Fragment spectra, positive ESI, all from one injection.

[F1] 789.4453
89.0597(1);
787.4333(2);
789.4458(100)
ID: Tentative composition C34H70NaO18+. This scan alone may not settle the call. RT 230 s.

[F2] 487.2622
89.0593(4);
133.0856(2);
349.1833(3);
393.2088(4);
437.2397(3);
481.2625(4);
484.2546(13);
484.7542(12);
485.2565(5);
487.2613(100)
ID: Small ions: 133.0856 C6H13O3+, 89.0593 C4H9O2+. Often a marker: 133.0856 (polyethylene glycol unit), 89.0593 (polyethylene glycol unit); isomers are possible. RT 230 s.

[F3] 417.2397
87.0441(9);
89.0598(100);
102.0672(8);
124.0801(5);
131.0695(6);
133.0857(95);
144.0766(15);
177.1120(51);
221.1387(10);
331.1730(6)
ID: Probably not a sample metabolite as such: magnesium adduct ion, MgC13H37N4O9+. RT 231 s.

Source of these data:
Source given for the study: Marine Sediment
MS platform: impact
Method: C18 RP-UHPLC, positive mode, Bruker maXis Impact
Material: marine reef sediment
Extract: 50% methanol
Project: SEED Sediment Samples Dec 2018
Repository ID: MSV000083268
